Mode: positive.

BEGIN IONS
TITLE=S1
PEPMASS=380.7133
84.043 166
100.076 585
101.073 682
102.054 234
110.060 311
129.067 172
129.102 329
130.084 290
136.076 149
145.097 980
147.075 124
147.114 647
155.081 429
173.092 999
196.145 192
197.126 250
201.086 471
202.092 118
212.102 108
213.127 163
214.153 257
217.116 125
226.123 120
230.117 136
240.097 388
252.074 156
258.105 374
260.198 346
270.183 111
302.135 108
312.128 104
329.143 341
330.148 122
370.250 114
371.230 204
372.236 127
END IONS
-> By mass alone: 147.075 C5H11N2O3+, 102.054 C4H8NO2+. RT = 2.5 min

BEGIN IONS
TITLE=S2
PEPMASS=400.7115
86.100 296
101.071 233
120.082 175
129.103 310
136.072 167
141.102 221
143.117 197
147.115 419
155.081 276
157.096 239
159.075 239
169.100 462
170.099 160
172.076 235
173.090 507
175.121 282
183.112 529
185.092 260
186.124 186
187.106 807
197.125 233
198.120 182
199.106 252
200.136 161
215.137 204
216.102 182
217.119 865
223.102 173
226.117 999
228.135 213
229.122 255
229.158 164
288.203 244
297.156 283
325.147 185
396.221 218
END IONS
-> By mass alone: 129.103 C6H13N2O+, 101.071 C4H9N2O+. RT = 2.9 min

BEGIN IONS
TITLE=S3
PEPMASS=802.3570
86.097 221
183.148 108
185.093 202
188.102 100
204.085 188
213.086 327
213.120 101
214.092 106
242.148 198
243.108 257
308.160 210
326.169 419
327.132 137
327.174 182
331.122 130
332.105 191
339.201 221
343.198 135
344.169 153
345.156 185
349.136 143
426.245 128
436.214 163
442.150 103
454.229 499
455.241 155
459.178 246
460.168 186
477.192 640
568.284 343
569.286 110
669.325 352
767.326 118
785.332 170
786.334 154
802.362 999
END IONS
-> Neutral losses: NH3 to 785.332, H2O + NH3 to 767.326. By mass alone: 86.097 C5H12N+. Commonly read as 86.097 (leucine or isoleucine immonium), though other structures fit. RT = 2.6 min

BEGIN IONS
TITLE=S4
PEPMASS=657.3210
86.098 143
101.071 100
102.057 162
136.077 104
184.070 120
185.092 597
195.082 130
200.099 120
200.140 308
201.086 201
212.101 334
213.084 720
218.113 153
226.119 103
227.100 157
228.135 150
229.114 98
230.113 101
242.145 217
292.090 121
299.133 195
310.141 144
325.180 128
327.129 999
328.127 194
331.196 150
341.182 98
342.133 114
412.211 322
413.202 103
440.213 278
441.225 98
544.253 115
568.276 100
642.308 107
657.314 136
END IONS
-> By mass alone: 101.071 C4H9N2O+. Tentative formulas, best first: C27H45N8O11+ (score 0.17, explains 92%). RT = 2.9 min

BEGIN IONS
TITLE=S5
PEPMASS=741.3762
116.070 70 C5H10NO2+
136.075 94 C8H10NO+
171.077 79 C7H11N2O3+
172.063 74
183.149 101 C10H19N2O+
203.100 164
211.146 199 C16H19+
213.085 105
227.099 111
228.170 118 C11H22N3O2+
230.112 247 C9H16N3O4+
231.101 144 C14H15O3+
243.131 75
258.107 73
282.181 100 C14H24N3O3+
283.140 76
297.187 91
302.133 345
325.187 999
326.182 224
341.178 144
342.193 186
343.193 132
396.219 228
397.223 74
399.185 161
440.249 835
441.249 123
494.271 86
511.288 148
512.266 203
608.302 94
609.293 186
626.311 320
627.320 115
741.384 262 C32H53N8O12+ precursor
END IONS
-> Ion formula probably C32H53N8O12+. (p = 0.70). RT = 3.1 min

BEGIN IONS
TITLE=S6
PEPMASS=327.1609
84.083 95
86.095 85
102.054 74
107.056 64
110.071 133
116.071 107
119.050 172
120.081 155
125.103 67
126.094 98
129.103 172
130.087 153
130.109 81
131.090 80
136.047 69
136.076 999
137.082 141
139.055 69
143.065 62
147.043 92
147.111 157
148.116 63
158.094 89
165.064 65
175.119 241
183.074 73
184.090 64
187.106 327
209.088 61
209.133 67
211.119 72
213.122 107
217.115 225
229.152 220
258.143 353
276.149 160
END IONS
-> By mass alone: 147.111 C6H15N2O2+, 129.103 C6H13N2O+, 120.081 C8H10N+, 116.071 C5H10NO2+, 102.054 C4H8NO2+, 86.095 C5H12N+. Commonly read as 120.081 (phenylalanine immonium), though other structures fit. RT = 2.6 min

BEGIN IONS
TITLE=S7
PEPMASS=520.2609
102.055 645 C4H8NO2+
104.055 74
113.074 215
129.103 84 C6H13N2O+
130.079 76
131.076 146
141.065 999 C6H9N2O2+
142.068 79
159.078 197
171.111 110 C8H15N2O2+
173.052 87
173.093 137 C7H13N2O3+
189.084 100
197.129 343 C10H17N2O2+
203.102 166 C8H15N2O4+
209.060 98 C14H9O2+
213.081 80 C4H13N4O6+
215.139 619 C10H19N2O3+
216.097 194 C8H14N3O4+
217.079 79
225.120 79
230.114 82
231.102 116 C14H15O3+
233.147 137 C10H21N2O4+
242.112 183 C10H16N3O4+
243.122 171
244.094 109
259.100 172
270.109 902
271.107 215 C15H15N2O3+
288.116 272
294.143 110 C14H20N3O4+
312.150 79 C9H22N5O7+
326.169 117
355.204 83 C14H31N2O8+ (C7H7N3O2 lost)
383.201 92
END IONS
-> Likely formula C21H37N5O10 ([M+H]+, ion C21H38N5O10+). (p = 0.78). RT = 2.5 min

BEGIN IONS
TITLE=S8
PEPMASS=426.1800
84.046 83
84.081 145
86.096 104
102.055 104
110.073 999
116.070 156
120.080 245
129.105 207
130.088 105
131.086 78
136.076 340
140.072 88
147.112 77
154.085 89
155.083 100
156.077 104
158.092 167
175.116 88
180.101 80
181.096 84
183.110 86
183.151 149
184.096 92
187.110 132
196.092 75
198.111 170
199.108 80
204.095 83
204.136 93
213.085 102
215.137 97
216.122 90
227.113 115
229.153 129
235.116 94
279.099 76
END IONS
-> By mass alone: 131.086 C10H11+, 116.070 C5H10NO2+, 102.055 C4H8NO2+, 86.096 C5H12N+, 84.081 C5H10N+. RT = 2.9 min

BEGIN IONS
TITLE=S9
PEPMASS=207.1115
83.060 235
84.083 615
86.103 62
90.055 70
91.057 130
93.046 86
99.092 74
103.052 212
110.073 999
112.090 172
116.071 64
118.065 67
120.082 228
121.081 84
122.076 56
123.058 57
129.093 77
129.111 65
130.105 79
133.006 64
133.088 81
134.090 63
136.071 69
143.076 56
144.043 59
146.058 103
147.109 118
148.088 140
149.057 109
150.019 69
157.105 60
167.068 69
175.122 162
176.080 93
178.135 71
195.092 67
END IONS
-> By mass alone: 116.071 C5H10NO2+, 99.092 C5H11N2+, 90.055 C3H8NO2+. RT = 3.1 min

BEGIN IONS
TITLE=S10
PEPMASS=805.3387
104.054 45
129.102 462 C6H13N2O+
130.108 73
186.071 51
187.109 53
209.091 58
213.086 201
217.118 77
221.092 67
226.117 263 C10H16N3O3+
227.062 67
227.123 49
229.149 49
244.100 51
244.130 219
245.135 55
247.071 80
297.154 41
298.146 44
344.127 136
355.160 161
370.124 44
373.168 189
374.174 48
433.176 300
434.181 69
435.182 65
470.217 79
568.239 43
585.245 160
716.290 60 C29H46N7O12S+ (C3H7NO2 lost)
801.437 97
802.425 54
803.340 61
803.392 52
805.337 999 C32H53N8O14S+ precursor
END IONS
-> Ion formula probably C32H53N8O14S+. (p = 0.58). RT = 2.8 min

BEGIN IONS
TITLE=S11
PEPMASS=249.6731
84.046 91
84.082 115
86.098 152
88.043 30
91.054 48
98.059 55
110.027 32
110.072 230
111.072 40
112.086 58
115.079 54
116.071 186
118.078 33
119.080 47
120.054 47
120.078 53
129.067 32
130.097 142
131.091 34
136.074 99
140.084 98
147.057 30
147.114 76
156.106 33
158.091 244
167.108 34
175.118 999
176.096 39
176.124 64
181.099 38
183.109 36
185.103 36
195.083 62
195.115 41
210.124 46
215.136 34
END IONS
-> Not annotated. RT = 3.3 min

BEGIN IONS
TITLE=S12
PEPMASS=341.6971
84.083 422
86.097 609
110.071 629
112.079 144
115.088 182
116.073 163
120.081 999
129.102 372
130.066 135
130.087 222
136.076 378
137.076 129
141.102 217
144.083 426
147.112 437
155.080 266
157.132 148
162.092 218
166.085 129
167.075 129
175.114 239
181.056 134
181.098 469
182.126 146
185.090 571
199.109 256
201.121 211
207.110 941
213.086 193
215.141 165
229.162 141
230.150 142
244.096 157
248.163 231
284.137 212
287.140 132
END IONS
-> By mass alone: 120.081 C8H10N+, 86.097 C5H12N+. Commonly read as 120.081 (phenylalanine immonium), 86.097 (leucine or isoleucine immonium), though other structures fit. RT = 2.7 min

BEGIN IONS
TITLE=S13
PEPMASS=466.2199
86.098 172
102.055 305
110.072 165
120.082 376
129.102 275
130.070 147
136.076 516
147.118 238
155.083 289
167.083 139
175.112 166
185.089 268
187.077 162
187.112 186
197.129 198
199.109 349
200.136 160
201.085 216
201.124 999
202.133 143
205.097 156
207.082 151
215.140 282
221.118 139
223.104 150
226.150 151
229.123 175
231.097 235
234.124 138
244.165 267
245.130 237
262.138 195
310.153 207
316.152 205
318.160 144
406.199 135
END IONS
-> Neutral losses: C2H4O2 to 406.199. By mass alone: 102.055 C4H8NO2+. RT = 2.9 min

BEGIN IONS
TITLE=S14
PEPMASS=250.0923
119.039 82
121.087 45
128.067 56
134.071 45 C7H8N3+ (C3H4N2O3 lost)
136.061 999 C5H6N5+ (C5H6O3 lost)
137.046 149
137.065 113
144.964 53
148.036 49
150.043 69
159.079 48
160.958 47
182.004 59
END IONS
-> Likely formula C10H11N5O3 ([M+H]+, ion C10H12N5O3+). A better scan would help confirm this. (p = 0.78). RT = 1.2 min.
Chance of each structure for C10H11N5O3 [M+H]+: Nc1ncnc2c1ncn2C1OC(CO)C=C1O: 9%; Nc1ncnc2c1ncn2C1C=C(O)C(CO)O1 (in silico): 5%; Nc1ncnc2c1ncn2C1OC(CO)C2OC21: 3%; none of these: 83%

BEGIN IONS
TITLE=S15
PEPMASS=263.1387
84.047 44
84.067 52
86.098 50
89.038 65 C7H5+ (C7H14N2O3 lost)
91.057 52
93.046 74 C5H5N2+ (C9H14O3 lost)
94.065 75 C6H8N+ (C8H11NO3 lost)
96.086 55
102.047 94
103.055 540
103.088 46
110.057 79
110.072 50
116.033 54 C4H6NO3+ (C10H13N lost)
116.049 42 C8H6N+ (C6H13NO3 lost)
116.073 38
117.033 168 C8H5O+ (C6H14N2O2 lost)
119.052 52
120.080 999 C8H10N+ (C6H9NO3 lost)
121.082 83
124.042 66
125.069 47
130.066 43 C9H8N+ (C5H11NO3 lost)
132.091 43
136.037 45 C7H6NO2+ (C7H13NO lost)
136.077 106
140.046 47
144.079 69 C10H10N+ (C4H9NO3 lost)
145.029 257 C9H5O2+ (C5H14N2O lost)
149.060 108 C9H9O2+ (C5H10N2O lost)
160.084 41
166.107 42
179.090 41
205.084 39
227.096 60
235.080 46
END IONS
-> Likely formula C14H18N2O3 ([M+H]+, ion C14H19N2O3+). Class: Carboxylic acids and derivatives. (p = 0.80). RT = 3.0 min

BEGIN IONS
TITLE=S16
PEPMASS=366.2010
84.082 84
86.097 68 C5H12N+
91.053 58 C7H7+
95.062 51
101.068 35
102.055 46 C4H8NO2+
103.056 40
107.046 75 C2H7N2O3+
110.021 42
110.071 181 C5H8N3+
113.074 59
119.051 82
120.081 271 C8H10N+
121.085 36
127.089 48
129.100 61
130.088 140
132.084 37
136.076 999 C8H10NO+
137.080 154
144.065 41 C6H10NO3+
147.049 35
147.111 59 C6H15N2O2+
155.082 45 C7H11N2O2+
156.104 36
158.095 58 C11H12N+
159.077 39
173.130 42
175.124 48 C11H15N2+ (C7H13NO5 lost)
183.079 52 C13H11O+ (C5H17N3O4 lost)
183.112 39
185.085 36
187.100 54
195.078 42
204.137 64 C13H18NO+ (C5H10N2O4 lost)
227.131 35
END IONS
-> [M+H]+ of C18H27N3O5; a weak lead is Tyr-Leu-Ala, CC(C)CC(NC(=O)C(N)Cc1ccc(O)cc1)C(=O)NC(C)C(=O)O or something close to it. (p = 0.51). RT = 2.8 min.
Chance of each structure for C18H27N3O5 [M+H]+: Tyr-Ala-Leu, CC(C)CC(NC(=O)C(C)NC(=O)C(N)Cc1ccc(O)cc1)C(=O)O: 8%; Tyr-Leu-Ala, CC(C)CC(NC(=O)C(N)Cc1ccc(O)cc1)C(=O)NC(C)C(=O)O: 7%; Tyr-Ile-Ala, CCC(C)C(NC(=O)C(N)Cc1ccc(O)cc1)C(=O)NC(C)C(=O)O: 5%; none of these: 80%

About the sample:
Organism or sample type: Mus musculus
Instrument: maXis
Method: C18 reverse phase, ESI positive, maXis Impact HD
Extract: methanol-water (7:3)
Material: ileum
Treatment: gavage of phenylalanocholic, leucocholic and tyrosocholic acid mix
Background: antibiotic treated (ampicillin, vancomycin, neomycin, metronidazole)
Health: healthy
Dataset: Antibiotic Mice All Tissue
Tags: Antibiotics, Bile Acids, Mice tissue
